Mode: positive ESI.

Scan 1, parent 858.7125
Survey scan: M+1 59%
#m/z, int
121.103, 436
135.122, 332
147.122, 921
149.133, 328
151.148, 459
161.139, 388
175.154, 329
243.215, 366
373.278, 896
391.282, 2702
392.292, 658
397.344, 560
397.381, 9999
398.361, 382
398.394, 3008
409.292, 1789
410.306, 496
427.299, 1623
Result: [M+NH4]+ of C53H92O7; probably Sitoindoside II, CCCCCCCCC=CCCCCCCCC(=O)OCC1OC(OC2CCC3(C)C(=CCC4C3CCC3(C)C(C(C)CCC(CC)C(C)C)CCC43)C2)C(O)C(O)C1O or a near isomer. Class: Steroids and steroid derivatives. Confidence 0.75. RT = 376 s CE 20.
Candidates for C53H92O7 [M+NH4]+, with the chance of each: Sitoindoside II, CCCCCCCCC=CCCCCCCCC(=O)OCC1OC(OC2CCC3(C)C(=CCC4C3CCC3(C)C(C(C)CCC(CC)C(C)C)CCC43)C2)C(O)C(O)C1O: 0.46; CCCCCCCCCCCCCCCCCCC(=O)OCC1OC(OC2CCC3(C)C(=CCC4C3CCC3(C)C(C(C)C=CC(C)C(C)C)CCC43)C2)C(O)C(O)C1O: 0.06; CCCCCCCCCC=CCCCCCCCC(=O)OCC1OC(OC2CCC3(C)C(=CCC4C3CCC3(C)C(C(C)CCC(C)C(C)C)CCC43)C2)C(O)C(O)C1O: 0.04; C=C(C)C(CC)CCC(C)C1CCC2C3CC=C4CC(OC5OC(COC(=O)CCCCCCCCCCCCCCCCC)C(O)C(O)C5O)CCC4(C)C3CCC12C: 0.03; something else: 0.41
Peaks: 427.299: C31H39O+; 410.306: C27H40NO2+; 397.381: C29H49+; 397.344: C28H45O+; 391.282: C24H39O4+; 151.148: C11H19+; 121.103: C9H13+

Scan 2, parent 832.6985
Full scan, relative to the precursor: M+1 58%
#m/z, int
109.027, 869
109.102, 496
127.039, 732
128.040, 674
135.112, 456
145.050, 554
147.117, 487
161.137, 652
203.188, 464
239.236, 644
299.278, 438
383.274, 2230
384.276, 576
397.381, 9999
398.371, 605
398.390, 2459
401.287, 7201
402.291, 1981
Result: Ion C51H94NO7+, likely [M+NH4]+ of C51H90O7; structure open. Class: Steroids and steroid derivatives. Confidence 0.96. RT = 373 s CE 20.
Candidates for C51H90O7 [M+NH4]+, with the chance of each: Sitoindoside I, CCCCCCCCCCCCCCCC(=O)OCC1OC(OC2CCC3(C)C(=CCC4C3CCC3(C)C(C(C)CCC(CC)C(C)C)CCC43)C2)C(O)C(O)C1O: 0.07; CCCCCCCCCCCCCCCC(=O)OC1C(OC2CCC3(C)C(=CCC4C3CCC3(C)C(C(C)CCC(CC)C(C)C)CCC43)C2)OC(CO)C(O)C1O: 0.04; something else: 0.89
Peaks: 397.381: C29H49+; 383.274: C29H35+; 239.236: C16H31O+; 147.117: C11H15+; 145.050: C6H9O4+; 127.039: C6H7O3+; 109.102: C8H13+; 109.027: C6H5O2+

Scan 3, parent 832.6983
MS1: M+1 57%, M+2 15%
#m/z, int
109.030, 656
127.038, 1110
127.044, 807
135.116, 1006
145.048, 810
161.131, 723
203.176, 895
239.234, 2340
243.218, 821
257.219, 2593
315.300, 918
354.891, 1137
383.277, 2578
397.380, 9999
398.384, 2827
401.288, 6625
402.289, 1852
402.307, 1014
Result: [M+NH4]+ of C51H90O7; probably Sitoindoside I, CCCCCCCCCCCCCCCC(=O)OCC1OC(OC2CCC3(C)C(=CCC4C3CCC3(C)C(C(C)CCC(CC)C(C)C)CCC43)C2)C(O)C(O)C1O or a near isomer. Class: Steroids and steroid derivatives. Confidence 0.75. RT = 371 s CE 20.
Candidates for C51H90O7 [M+NH4]+, with the chance of each: Sitoindoside I, CCCCCCCCCCCCCCCC(=O)OCC1OC(OC2CCC3(C)C(=CCC4C3CCC3(C)C(C(C)CCC(CC)C(C)C)CCC43)C2)C(O)C(O)C1O: 0.43; something else: 0.57
Peaks: 397.380: C29H49+; 161.131: C12H17+; 145.048: C6H9O4+; 135.116: C10H15+; 127.038: C6H7O3+; 109.030: C6H5O2+

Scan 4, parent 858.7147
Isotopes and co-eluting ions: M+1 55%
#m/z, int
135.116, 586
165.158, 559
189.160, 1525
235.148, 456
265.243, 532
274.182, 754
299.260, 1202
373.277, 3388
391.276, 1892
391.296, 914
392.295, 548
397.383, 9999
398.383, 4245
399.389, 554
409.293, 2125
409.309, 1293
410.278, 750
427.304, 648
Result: Tentative composition C53H96NO7+. Class: Steroids and steroid derivatives. Confidence 0.85. RT = 375 s CE 20.
Peaks: 409.309: C28H41O2+; 397.383: C29H49+; 392.295: C27H38NO+; 391.296: C28H39O+; 274.182: C17H24NO2+; 235.148: C18H19+; 135.116: C10H15+

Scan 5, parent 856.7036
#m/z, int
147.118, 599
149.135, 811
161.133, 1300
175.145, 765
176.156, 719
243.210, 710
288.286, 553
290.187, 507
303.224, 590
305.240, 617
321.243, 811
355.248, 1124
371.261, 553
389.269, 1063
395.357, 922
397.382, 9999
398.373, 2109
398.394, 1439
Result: Ion C53H94NO7+, likely [M+NH4]+ of C53H90O7; structure open. Class: Steroids and steroid derivatives. Confidence 0.81. RT = 361 s CE 20.
Candidates for C53H90O7 [M+NH4]+, with the chance of each: CCCCCC=CCC=CCCCCCCCC(=O)OCC1OC(OC2CCC3(C)C(=CCC4C3CCC3(C)C(C(C)CCC(CC)C(C)C)CCC43)C2)C(O)C(O)C1O: 0.30; Isofucosterol 3-O-[6-O-(9-Octadecenoyl)-b-glucopyranoside], CC=C(CCC(C)C1CCC2C3CC=C4CC(OC5OC(COC(=O)CCCCCCCC=CCCCCCCCC)C(O)C(O)C5O)CCC4(C)C3CCC12C)C(C)C: 0.09; CCCCCCC=CCC=CCCCCCCCC(=O)OCC1OC(OC2CCC3(C)C(=CCC4C3CCC3(C)C(C(C)CCC(C)C(C)C)CCC43)C2)C(O)C(O)C1O: 0.07; CCCCCCCCCC=CCCCCCCCC(=O)OCC1OC(OC2CCC3(C)C(=CCC4C3CCC3(C)C(C(C)C=CC(C)C(C)C)CCC43)C2)C(O)C(O)C1O: 0.06; CCCCCCC=CCC=CCCCCCCC(=O)OCC1OC(OC2CCC3(C)C(=CCC4C3CCC3(C)C(C(C)CCC(CC)C(C)C)CCC43)C2)C(O)C(O)C1O: 0.03; something else: 0.45
Peaks: 397.382: C29H49+; 389.269: C24H37O4+; 355.248: C20H35O5+; 321.243: C20H33O3+; 243.210: C18H27+; 161.133: C12H17+; 147.118: C11H15+

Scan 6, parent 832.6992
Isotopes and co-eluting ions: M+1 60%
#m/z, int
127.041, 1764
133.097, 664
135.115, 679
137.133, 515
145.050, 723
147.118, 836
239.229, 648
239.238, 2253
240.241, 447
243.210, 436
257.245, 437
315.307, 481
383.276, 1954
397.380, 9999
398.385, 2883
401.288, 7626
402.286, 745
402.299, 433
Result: Ion C51H94NO7+, likely [M+NH4]+ of C51H90O7; structure open. Class: Steroids and steroid derivatives. Confidence 0.97. RT = 372 s CE 20.
Candidates for C51H90O7 [M+NH4]+, with the chance of each: Sitoindoside I, CCCCCCCCCCCCCCCC(=O)OCC1OC(OC2CCC3(C)C(=CCC4C3CCC3(C)C(C(C)CCC(CC)C(C)C)CCC43)C2)C(O)C(O)C1O: 0.07; CCCCCCCCCCCCCCCC(=O)OC1C(OC2CCC3(C)C(=CCC4C3CCC3(C)C(C(C)CCC(CC)C(C)C)CCC43)C2)OC(CO)C(O)C1O: 0.04; something else: 0.89
Peaks: 402.299: C25H40NO3+; 402.286: C21H40NO6+; 397.380: C29H49+; 315.307: C23H39+; 257.245: C16H33O2+; 243.210: C18H27+; 239.238: C16H31O+; 147.118: C11H15+; 145.050: C6H9O4+; 137.133: C10H17+; 135.115: C10H15+; 127.041: C6H7O3+

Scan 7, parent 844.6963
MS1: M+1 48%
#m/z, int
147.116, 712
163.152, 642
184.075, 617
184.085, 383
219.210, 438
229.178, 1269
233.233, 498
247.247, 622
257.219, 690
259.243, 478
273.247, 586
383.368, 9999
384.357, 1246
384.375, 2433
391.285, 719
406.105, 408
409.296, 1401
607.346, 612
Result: [M+NH4]+ of C52H90O7; probably CCCCCCCCC=CCCCCCCCC(=O)OCC1OC(OC2CCC3(C)C(=CCC4C3CCC3(C)C(C(C)CCC(C)C(C)C)CCC43)C2)C(O)C(O)C1O or a near isomer. Class: Steroids and steroid derivatives. Confidence 0.78. RT = 368 s CE 20.
Candidates for C52H90O7 [M+NH4]+, with the chance of each: CCCCCCCCC=CCCCCCCCC(=O)OCC1OC(OC2CCC3(C)C(=CCC4C3CCC3(C)C(C(C)CCC(C)C(C)C)CCC43)C2)C(O)C(O)C1O: 0.32; C=C(C)C(CC)CCC(C)C1CCC2C3CC=C4CC(OC5OC(COC(=O)CCCCCCCCCCCCCCCC)C(O)C(O)C5O)CCC4(C)C3CCC12C: 0.09; C=CCOC1C(OC2CCC3(C)C(=CCC4C3CCC3(C)C(C(C)CCCC(C)C)CCC43)C2)OC(COC(=O)CCCCCCCCCCCCCCC)C(O)C1O: 0.06; CCCCCCCCCCCCCCCCCC(=O)OCC1OC(OC2CCC3(C)C(=CCC4C3CCC3(C)C(C(C)C=CC(C)C(C)C)CCC43)C2)C(O)C(O)C1O: 0.05; CCCCCCCCCCCCCCCCC(=O)OCC1OC(OC2CCC3(C)C(=CCC4C3CCC3(C)C(C(C)C=CC(CC)C(C)C)CCC43)C2)C(O)C(O)C1O: 0.04; something else: 0.44
Peaks: 409.296: C24H41O5+; 391.285: C24H39O4+; 383.368: C28H47+; 259.243: C19H31+; 229.178: C13H25O3+; 219.210: C16H27+; 184.075: C12H10NO+; 147.116: C11H15+

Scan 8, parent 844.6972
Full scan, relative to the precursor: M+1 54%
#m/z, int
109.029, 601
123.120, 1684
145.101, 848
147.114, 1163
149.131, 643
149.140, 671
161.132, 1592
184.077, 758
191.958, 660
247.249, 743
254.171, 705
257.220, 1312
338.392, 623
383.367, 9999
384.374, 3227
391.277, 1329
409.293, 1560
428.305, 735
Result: [M+NH4]+ of C52H90O7; probably CCCCCCCCC=CCCCCCCCC(=O)OCC1OC(OC2CCC3(C)C(=CCC4C3CCC3(C)C(C(C)CCC(C)C(C)C)CCC43)C2)C(O)C(O)C1O or a near isomer. Class: Steroids and steroid derivatives. Confidence 0.75. RT = 367 s CE 20.
Candidates for C52H90O7 [M+NH4]+, with the chance of each: CCCCCCCCC=CCCCCCCCC(=O)OCC1OC(OC2CCC3(C)C(=CCC4C3CCC3(C)C(C(C)CCC(C)C(C)C)CCC43)C2)C(O)C(O)C1O: 0.32; CCCCCCCCCCCCCCCCC(=O)OCC1OC(OC2CCC3(C)C(=CCC4C3CCC3(C)C(C(C)C=CC(CC)C(C)C)CCC43)C2)C(O)C(O)C1O: 0.05; C=C(C)C(CC)CCC(C)C1CCC2C3CC=C4CC(OC5OC(COC(=O)CCCCCCCCCCCCCCCC)C(O)C(O)C5O)CCC4(C)C3CCC12C: 0.05; CCCCCCCCCC=CCCCCCCCC(=O)OCC1OC(OC2CCC3(C)C(=CCC4C3CCC3(C)C(C(C)CCCC(C)C)CCC43)C2)C(O)C(O)C1O: 0.05; CCCCCCCCCCCCCCCCCC(=O)OCC1OC(OC2CCC3(C)C(=CCC4C3CCC3(C)C(C(C)C=CC(C)C(C)C)CCC43)C2)C(O)C(O)C1O: 0.03; something else: 0.50
Peaks: 428.305: C23H42NO6+; 383.367: C28H47+; 184.077: C12H10NO+; 161.132: C12H17+; 149.131: C11H17+; 145.101: C11H13+; 109.029: C6H5O2+

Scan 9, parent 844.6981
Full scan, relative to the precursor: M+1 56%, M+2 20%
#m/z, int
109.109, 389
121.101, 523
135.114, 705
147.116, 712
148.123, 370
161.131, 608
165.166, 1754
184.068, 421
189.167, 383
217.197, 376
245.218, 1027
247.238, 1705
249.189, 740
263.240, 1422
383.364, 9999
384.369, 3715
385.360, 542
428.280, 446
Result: [M+NH4]+ of C52H90O7; probably CCCCCCCCC=CCCCCCCCC(=O)OCC1OC(OC2CCC3(C)C(=CCC4C3CCC3(C)C(C(C)CCC(C)C(C)C)CCC43)C2)C(O)C(O)C1O or a near isomer. Class: Steroids and steroid derivatives. Confidence 0.75. RT = 370 s CE 20.
Candidates for C52H90O7 [M+NH4]+, with the chance of each: CCCCCCCCC=CCCCCCCCC(=O)OCC1OC(OC2CCC3(C)C(=CCC4C3CCC3(C)C(C(C)CCC(C)C(C)C)CCC43)C2)C(O)C(O)C1O: 0.20; C=C(C)C(CC)CCC(C)C1CCC2C3CC=C4CC(OC5OC(COC(=O)CCCCCCCCCCCCCCCC)C(O)C(O)C5O)CCC4(C)C3CCC12C: 0.10; C=CCOC1C(OC2CCC3(C)C(=CCC4C3CCC3(C)C(C(C)CCCC(C)C)CCC43)C2)OC(COC(=O)CCCCCCCCCCCCCCC)C(O)C1O: 0.06; CCCCCCCCCCCCCCCCC(=O)OCC1OC(OC2CCC3(C)C(=CCC4C3CCC3(C)C(C(C)C=CC(CC)C(C)C)CCC43)C2)C(O)C(O)C1O: 0.05; CCCCCCCCCCCCCCCCCC(=O)OCC1OC(OC2CCC3(C)C(=CCC4C3CCC3(C)C(C(C)C=CC(C)C(C)C)CCC43)C2)C(O)C(O)C1O: 0.04; something else: 0.55
Peaks: 428.280: C26H38NO4+; 383.364: C28H47+; 161.131: C12H17+; 147.116: C11H15+; 121.101: C9H13+

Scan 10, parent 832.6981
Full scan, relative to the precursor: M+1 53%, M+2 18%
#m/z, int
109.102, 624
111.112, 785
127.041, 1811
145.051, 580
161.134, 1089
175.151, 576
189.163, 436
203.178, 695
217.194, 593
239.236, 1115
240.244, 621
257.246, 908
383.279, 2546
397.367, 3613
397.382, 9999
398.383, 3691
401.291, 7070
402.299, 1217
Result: [M+NH4]+ of C51H90O7; probably Sitoindoside I, CCCCCCCCCCCCCCCC(=O)OCC1OC(OC2CCC3(C)C(=CCC4C3CCC3(C)C(C(C)CCC(CC)C(C)C)CCC43)C2)C(O)C(O)C1O or a near isomer. Class: Steroids and steroid derivatives. Confidence 0.84. RT = 373 s CE 20.
Candidates for C51H90O7 [M+NH4]+, with the chance of each: Sitoindoside I, CCCCCCCCCCCCCCCC(=O)OCC1OC(OC2CCC3(C)C(=CCC4C3CCC3(C)C(C(C)CCC(CC)C(C)C)CCC43)C2)C(O)C(O)C1O: 0.07; CCCCCCCCCCCCCCCC(=O)OC1C(CO)OC(OC2CCC3(C)C(=CCC4C3CCC3(C)C(C(C)CCC(CC)C(C)C)CCC43)C2)C(O)C1O: 0.03; CCCCCCCCCCCCCCCC(=O)OC1C(OC2CCC3(C)C(=CCC4C3CCC3(C)C(C(C)CCC(CC)C(C)C)CCC43)C2)OC(CO)C(O)C1O: 0.03; CCCCCCCCCCCCCCCC(=O)OC1C(O)C(CO)OC(OC2CCC3(C)C(=CCC4C3CCC3(C)C(C(C)CCC(CC)C(C)C)CCC43)C2)C1O: 0.03; something else: 0.84
Peaks: 402.299: C25H40NO3+; 401.291: C22H41O6+; 397.382: C29H49+; 397.367: C25H49O3+; 383.279: C22H39O5+; 257.246: C16H33O2+; 239.236: C16H31O+; 217.194: C16H25+; 203.178: C15H23+; 189.163: C14H21+; 161.134: C12H17+; 127.041: C6H7O3+; 109.102: C8H13+

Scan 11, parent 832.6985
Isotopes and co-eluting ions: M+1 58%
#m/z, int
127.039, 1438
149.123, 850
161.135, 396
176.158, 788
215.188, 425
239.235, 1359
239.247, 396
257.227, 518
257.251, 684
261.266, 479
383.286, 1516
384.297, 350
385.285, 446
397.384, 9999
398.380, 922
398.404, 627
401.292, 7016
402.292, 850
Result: [M+NH4]+ of C51H90O7; probably Sitoindoside I, CCCCCCCCCCCCCCCC(=O)OCC1OC(OC2CCC3(C)C(=CCC4C3CCC3(C)C(C(C)CCC(CC)C(C)C)CCC43)C2)C(O)C(O)C1O or a near isomer. Class: Steroids and steroid derivatives. Confidence 0.87. RT = 374 s CE 20.
Candidates for C51H90O7 [M+NH4]+, with the chance of each: Sitoindoside I, CCCCCCCCCCCCCCCC(=O)OCC1OC(OC2CCC3(C)C(=CCC4C3CCC3(C)C(C(C)CCC(CC)C(C)C)CCC43)C2)C(O)C(O)C1O: 0.08; CCCCCCCCCCCCCCCC(=O)OC1C(CO)OC(OC2CCC3(C)C(=CCC4C3CCC3(C)C(C(C)CCC(CC)C(C)C)CCC43)C2)C(O)C1O: 0.03; CCCCCCCCCCCCCCCC(=O)OC1C(OC2CCC3(C)C(=CCC4C3CCC3(C)C(C(C)CCC(CC)C(C)C)CCC43)C2)OC(CO)C(O)C1O: 0.03; CCCCCCCCCCCCCCCC(=O)OC1C(O)C(CO)OC(OC2CCC3(C)C(=CCC4C3CCC3(C)C(C(C)CCC(CC)C(C)C)CCC43)C2)C1O: 0.03; something else: 0.83
Peaks: 401.292: C22H41O6+; 398.380: C28H48N+; 397.384: C29H49+; 385.285: C29H37+; 257.227: C19H29+; 239.235: C16H31O+; 127.039: C6H7O3+

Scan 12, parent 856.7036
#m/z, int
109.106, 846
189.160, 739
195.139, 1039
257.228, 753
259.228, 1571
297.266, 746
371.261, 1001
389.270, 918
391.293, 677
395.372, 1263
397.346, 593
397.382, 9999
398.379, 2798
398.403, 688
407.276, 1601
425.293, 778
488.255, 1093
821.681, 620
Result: Tentative composition C53H94NO7+. Class: Steroids and steroid derivatives. Confidence 0.75. RT = 361 s CE 20.
Peaks: 398.403: C25H52NO2+; 398.379: C28H48N+; 397.382: C29H49+; 397.346: C28H45O+; 395.372: C29H47+; 389.270: C24H37O4+; 259.228: C15H31O3+; 257.228: C19H29+; 195.139: C12H19O2+

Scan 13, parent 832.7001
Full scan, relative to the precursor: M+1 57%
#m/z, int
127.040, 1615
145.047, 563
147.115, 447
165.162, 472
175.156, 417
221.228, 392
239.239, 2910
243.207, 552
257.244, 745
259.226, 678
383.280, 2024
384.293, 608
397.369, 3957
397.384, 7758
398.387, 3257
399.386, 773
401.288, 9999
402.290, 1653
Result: Tentatively CCCCCCCCCCCCCCCC(=O)OC1C(CO)OC(OC2CCC3(C)C(=CCC4C3CCC3(C)C(C(C)CCC(CC)C(C)C)CCC43)C2)C(O)C1O or a related isomer (C51H90O7, [M+NH4]+). Class: Steroids and steroid derivatives. Confidence 0.52. RT = 372 s CE 20.
Peaks: 397.384: C29H49+; 397.369: C25H49O3+; 384.293: C25H38NO2+; 383.280: C22H39O5+; 259.226: C15H31O3+; 239.239: C16H31O+; 165.162: C12H21+; 127.040: C6H7O3+

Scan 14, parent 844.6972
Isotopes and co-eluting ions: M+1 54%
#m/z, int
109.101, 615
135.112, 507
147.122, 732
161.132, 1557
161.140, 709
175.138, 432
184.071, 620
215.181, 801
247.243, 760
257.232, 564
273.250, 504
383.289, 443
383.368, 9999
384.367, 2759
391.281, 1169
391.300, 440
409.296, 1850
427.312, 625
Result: [M+NH4]+ of C52H90O7; probably CCCCCCCCC=CCCCCCCCC(=O)OCC1OC(OC2CCC3(C)C(=CCC4C3CCC3(C)C(C(C)CCC(C)C(C)C)CCC43)C2)C(O)C(O)C1O or a near isomer. Class: Steroids and steroid derivatives. Confidence 0.75. RT = 367 s CE 20.
Candidates for C52H90O7 [M+NH4]+, with the chance of each: CCCCCCCCC=CCCCCCCCC(=O)OCC1OC(OC2CCC3(C)C(=CCC4C3CCC3(C)C(C(C)CCC(C)C(C)C)CCC43)C2)C(O)C(O)C1O: 0.43; C=C(C)C(CC)CCC(C)C1CCC2C3CC=C4CC(OC5OC(COC(=O)CCCCCCCCCCCCCCCC)C(O)C(O)C5O)CCC4(C)C3CCC12C: 0.07; CCCCCCCCCCCCCCCCC(=O)OCC1OC(OC2CCC3(C)C(=CCC4C3CCC3(C)C(C(C)C=CC(CC)C(C)C)CCC43)C2)C(O)C(O)C1O: 0.07; CCCCCCCC=CCCCCCCCC(=O)OCC1OC(OC2CCC3(C)C(=CCC4C3CCC3(C)C(C(C)CCC(CC)C(C)C)CCC43)C2)C(O)C(O)C1O: 0.06; CCCCCCCCCC=CCCCCCCCC(=O)OCC1OC(OC2CCC3(C)C(=CCC4C3CCC3(C)C(C(C)CCCC(C)C)CCC43)C2)C(O)C(O)C1O: 0.05; something else: 0.32
Peaks: 409.296: C24H41O5+; 391.300: C28H39O+; 391.281: C24H39O4+; 383.368: C28H47+; 247.243: C18H31+; 215.181: C16H23+; 161.132: C12H17+; 109.101: C8H13+

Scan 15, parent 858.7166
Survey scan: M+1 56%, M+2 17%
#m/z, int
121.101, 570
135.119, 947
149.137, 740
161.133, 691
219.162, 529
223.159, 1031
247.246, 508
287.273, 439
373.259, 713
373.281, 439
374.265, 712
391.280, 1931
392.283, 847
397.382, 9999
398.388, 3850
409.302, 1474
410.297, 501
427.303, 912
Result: [M+NH4]+ of C53H92O7; probably Sitoindoside II, CCCCCCCCC=CCCCCCCCC(=O)OCC1OC(OC2CCC3(C)C(=CCC4C3CCC3(C)C(C(C)CCC(CC)C(C)C)CCC43)C2)C(O)C(O)C1O or a near isomer. Class: Steroids and steroid derivatives. Confidence 0.82. RT = 376 s CE 20.
Candidates for C53H92O7 [M+NH4]+, with the chance of each: Sitoindoside II, CCCCCCCCC=CCCCCCCCC(=O)OCC1OC(OC2CCC3(C)C(=CCC4C3CCC3(C)C(C(C)CCC(CC)C(C)C)CCC43)C2)C(O)C(O)C1O: 0.39; something else: 0.61
Peaks: 397.382: C29H49+; 391.280: C24H39O4+; 373.259: C20H37O6+; 287.273: C21H35+; 161.133: C12H17+; 121.101: C9H13+

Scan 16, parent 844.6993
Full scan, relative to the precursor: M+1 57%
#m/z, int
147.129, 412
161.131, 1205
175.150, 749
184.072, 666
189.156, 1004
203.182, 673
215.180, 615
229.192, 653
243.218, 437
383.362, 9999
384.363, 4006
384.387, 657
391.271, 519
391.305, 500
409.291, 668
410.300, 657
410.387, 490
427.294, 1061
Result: Tentative composition C52H94NO7+. Some main peaks are unassigned, so the spectrum may be mixed. RT = 368 s CE 20.

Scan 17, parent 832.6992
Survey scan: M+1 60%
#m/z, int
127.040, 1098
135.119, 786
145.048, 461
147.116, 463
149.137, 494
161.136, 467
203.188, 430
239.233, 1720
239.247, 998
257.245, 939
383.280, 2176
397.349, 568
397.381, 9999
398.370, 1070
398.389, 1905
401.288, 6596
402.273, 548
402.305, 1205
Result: Ion C51H94NO7+, likely [M+NH4]+ of C51H90O7; structure open. Class: Steroids and steroid derivatives. Confidence 0.95. RT = 372 s CE 20.
Candidates for C51H90O7 [M+NH4]+, with the chance of each: Sitoindoside I, CCCCCCCCCCCCCCCC(=O)OCC1OC(OC2CCC3(C)C(=CCC4C3CCC3(C)C(C(C)CCC(CC)C(C)C)CCC43)C2)C(O)C(O)C1O: 0.07; CCCCCCCCCCCCCCCC(=O)OC1C(OC2CCC3(C)C(=CCC4C3CCC3(C)C(C(C)CCC(CC)C(C)C)CCC43)C2)OC(CO)C(O)C1O: 0.04; something else: 0.89
Peaks: 397.381: C29H49+; 397.349: C28H45O+; 383.280: C22H39O5+; 257.245: C16H33O2+; 147.116: C11H15+; 145.048: C6H9O4+; 127.040: C6H7O3+

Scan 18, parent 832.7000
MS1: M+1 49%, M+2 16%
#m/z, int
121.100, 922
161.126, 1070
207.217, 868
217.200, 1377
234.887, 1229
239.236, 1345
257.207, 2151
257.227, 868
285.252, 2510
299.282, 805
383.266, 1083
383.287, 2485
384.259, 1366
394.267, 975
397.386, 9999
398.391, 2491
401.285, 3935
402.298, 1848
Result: [M+NH4]+ of C51H90O7; probably Sitoindoside I, CCCCCCCCCCCCCCCC(=O)OCC1OC(OC2CCC3(C)C(=CCC4C3CCC3(C)C(C(C)CCC(CC)C(C)C)CCC43)C2)C(O)C(O)C1O or a near isomer. Class: Steroids and steroid derivatives. Confidence 0.75. RT = 375 s CE 20.
Candidates for C51H90O7 [M+NH4]+, with the chance of each: Sitoindoside I, CCCCCCCCCCCCCCCC(=O)OCC1OC(OC2CCC3(C)C(=CCC4C3CCC3(C)C(C(C)CCC(CC)C(C)C)CCC43)C2)C(O)C(O)C1O: 0.43; CCCCCCCCCCCCCCCC(=O)OCC1OC(O)C(O)C(OC2CCC3(C)C(=CCC4C3CCC3(C)C(C(C)CCC(CC)C(C)C)CCC43)C2)C1O: 0.04; something else: 0.53
Peaks: 402.298: C25H40NO3+; 401.285: C29H37O+; 397.386: C29H49+; 257.227: C19H29+; 239.236: C16H31O+; 121.100: C9H13+

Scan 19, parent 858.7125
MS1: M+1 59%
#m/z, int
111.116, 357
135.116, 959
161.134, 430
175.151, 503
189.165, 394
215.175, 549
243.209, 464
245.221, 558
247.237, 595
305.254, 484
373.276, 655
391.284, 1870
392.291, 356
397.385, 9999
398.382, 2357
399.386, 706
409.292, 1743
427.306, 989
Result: Tentative composition C53H96NO7+. Class: Steroids and steroid derivatives. Confidence 0.80. RT = 376 s CE 20.
Peaks: 427.306: C24H43O6+; 398.382: C28H48N+; 397.385: C29H49+; 391.284: C24H39O4+; 243.209: C18H27+; 161.134: C12H17+; 135.116: C10H15+

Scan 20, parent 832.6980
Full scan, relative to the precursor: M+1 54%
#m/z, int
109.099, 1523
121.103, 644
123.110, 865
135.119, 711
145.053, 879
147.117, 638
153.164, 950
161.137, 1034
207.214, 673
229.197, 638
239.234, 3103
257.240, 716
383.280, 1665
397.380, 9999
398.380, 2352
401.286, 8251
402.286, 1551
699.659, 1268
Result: Ion C51H94NO7+, likely [M+NH4]+ of C51H90O7; structure open. Class: Steroids and steroid derivatives. Confidence 0.94. RT = 374 s CE 20.
Candidates for C51H90O7 [M+NH4]+, with the chance of each: Sitoindoside I, CCCCCCCCCCCCCCCC(=O)OCC1OC(OC2CCC3(C)C(=CCC4C3CCC3(C)C(C(C)CCC(CC)C(C)C)CCC43)C2)C(O)C(O)C1O: 0.07; CCCCCCCCCCCCCCCC(=O)OC1C(OC2CCC3(C)C(=CCC4C3CCC3(C)C(C(C)CCC(CC)C(C)C)CCC43)C2)OC(CO)C(O)C1O: 0.04; something else: 0.89
Peaks: 699.659: C47H87O3+; 397.380: C29H49+; 383.280: C22H39O5+; 229.197: C17H25+; 153.164: C11H21+; 147.117: C11H15+; 121.103: C9H13+; 109.099: C8H13+

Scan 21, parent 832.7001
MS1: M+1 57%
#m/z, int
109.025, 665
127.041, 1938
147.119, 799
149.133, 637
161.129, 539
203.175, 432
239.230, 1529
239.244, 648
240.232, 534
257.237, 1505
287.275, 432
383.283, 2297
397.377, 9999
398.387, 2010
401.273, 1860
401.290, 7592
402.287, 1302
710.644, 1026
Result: Composition C51H94NO7+; not identified further. Class: Steroids and steroid derivatives. Confidence 1.00. RT = 372 s CE 20.
Peaks: 710.644: C47H84NO3+; 402.287: C21H40NO6+; 401.290: C22H41O6+; 287.275: C21H35+; 149.133: C11H17+

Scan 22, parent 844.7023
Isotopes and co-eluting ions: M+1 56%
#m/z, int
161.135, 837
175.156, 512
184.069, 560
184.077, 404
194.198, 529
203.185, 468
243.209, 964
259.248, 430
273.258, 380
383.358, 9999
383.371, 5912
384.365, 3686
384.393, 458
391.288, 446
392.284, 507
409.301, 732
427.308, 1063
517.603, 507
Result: Tentative composition C52H94NO7+. Class: Steroids and steroid derivatives. Confidence 0.75. RT = 369 s CE 20.
Peaks: 384.365: C27H46N+; 383.371: C28H47+; 243.209: C18H27+; 184.077: C12H10NO+

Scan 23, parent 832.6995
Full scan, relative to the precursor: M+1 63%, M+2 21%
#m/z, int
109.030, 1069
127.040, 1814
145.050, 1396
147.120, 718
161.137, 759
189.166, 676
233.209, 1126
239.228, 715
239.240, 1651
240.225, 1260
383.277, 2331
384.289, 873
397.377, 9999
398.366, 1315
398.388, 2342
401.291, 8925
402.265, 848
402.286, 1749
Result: Composition C51H94NO7+; not identified further. Class: Steroids and steroid derivatives. Confidence 1.00. RT = 370 s CE 20.
Peaks: 402.286: C21H40NO6+; 402.265: C24H36NO4+; 401.291: C22H41O6+; 398.366: C24H48NO3+; 384.289: C25H38NO2+; 233.209: C13H29O3+; 189.166: C14H21+; 145.050: C6H9O4+; 127.040: C6H7O3+

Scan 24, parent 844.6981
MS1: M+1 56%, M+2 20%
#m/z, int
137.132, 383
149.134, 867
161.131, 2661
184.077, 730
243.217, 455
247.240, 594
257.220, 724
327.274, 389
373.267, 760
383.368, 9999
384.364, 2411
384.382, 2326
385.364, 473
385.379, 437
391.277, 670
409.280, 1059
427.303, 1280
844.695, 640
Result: Tentative composition C52H94NO7+. Class: Steroids and steroid derivatives. Confidence 0.81. RT = 369 s CE 20.
Peaks: 844.695: precursor; 385.379: C28H49+; 384.382: C24H50NO2+; 384.364: C27H46N+; 383.368: C28H47+; 247.240: C18H31+; 184.077: C12H10NO+; 161.131: C12H17+; 149.134: C11H17+

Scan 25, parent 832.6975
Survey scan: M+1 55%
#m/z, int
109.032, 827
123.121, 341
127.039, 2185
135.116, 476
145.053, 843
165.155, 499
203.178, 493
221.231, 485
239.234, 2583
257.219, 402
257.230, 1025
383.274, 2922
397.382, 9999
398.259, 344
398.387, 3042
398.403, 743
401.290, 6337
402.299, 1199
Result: Ion C51H94NO7+, likely [M+NH4]+ of C51H90O7; structure open. Class: Steroids and steroid derivatives. Confidence 0.95. RT = 371 s CE 20.
Candidates for C51H90O7 [M+NH4]+, with the chance of each: Sitoindoside I, CCCCCCCCCCCCCCCC(=O)OCC1OC(OC2CCC3(C)C(=CCC4C3CCC3(C)C(C(C)CCC(CC)C(C)C)CCC43)C2)C(O)C(O)C1O: 0.07; CCCCCCCCCCCCCCCC(=O)OC1C(OC2CCC3(C)C(=CCC4C3CCC3(C)C(C(C)CCC(CC)C(C)C)CCC43)C2)OC(CO)C(O)C1O: 0.04; something else: 0.89
Peaks: 402.299: C25H40NO3+; 401.290: C22H41O6+; 398.403: C25H52NO2+; 397.382: C29H49+; 383.274: C29H35+; 203.178: C15H23+; 135.116: C10H15+; 127.039: C6H7O3+

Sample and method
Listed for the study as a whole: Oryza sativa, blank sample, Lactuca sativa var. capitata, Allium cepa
MS platform: Waters Xevo G2 Q-Tof
This injection: organism: Citrullus lanatus subsp. Vulgaris; tissue: fruit storage parenchyma(fruit flesh)
Title: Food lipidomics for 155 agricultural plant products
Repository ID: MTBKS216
